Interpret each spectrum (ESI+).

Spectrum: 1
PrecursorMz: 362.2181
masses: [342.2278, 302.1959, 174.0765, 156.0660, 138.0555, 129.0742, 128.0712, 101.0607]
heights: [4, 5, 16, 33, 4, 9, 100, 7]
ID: Ion formula probably C17H32NO7+. RT 187 s.
Assigned peaks: 101.0607 C5H9O2+; 128.0712 C6H10NO2+; 138.0555 C7H8NO2+; 156.0660 C7H10NO3+; 174.0765 C7H12NO4+; 302.1959 C15H28NO5+

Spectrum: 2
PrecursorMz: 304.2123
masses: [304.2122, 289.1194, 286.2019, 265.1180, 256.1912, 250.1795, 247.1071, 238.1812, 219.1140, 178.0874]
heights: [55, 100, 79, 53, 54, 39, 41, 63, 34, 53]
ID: Ion formula probably C15H30NO5+. RT 186 s.
Assigned peaks: 238.1812 C14H24NO2+; 256.1912 C14H26NO3+; 286.2019 C15H28NO4+; 304.2122 C15H30NO5+ (precursor)

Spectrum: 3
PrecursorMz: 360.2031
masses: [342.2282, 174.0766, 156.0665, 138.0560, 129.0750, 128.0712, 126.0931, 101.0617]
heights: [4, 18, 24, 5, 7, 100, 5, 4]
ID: Likely formula C17H29NO7 ([M+H]+, ion C17H30NO7+). RT 187 s.
Assigned peaks: 101.0617 C5H9O2+; 126.0931 C7H12NO+; 128.0712 C6H10NO2+; 138.0560 C7H8NO2+; 156.0665 C7H10NO3+; 174.0766 C7H12NO4+

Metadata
Organism: Ceratotherium simum simum
MS platform: maXis
Preparation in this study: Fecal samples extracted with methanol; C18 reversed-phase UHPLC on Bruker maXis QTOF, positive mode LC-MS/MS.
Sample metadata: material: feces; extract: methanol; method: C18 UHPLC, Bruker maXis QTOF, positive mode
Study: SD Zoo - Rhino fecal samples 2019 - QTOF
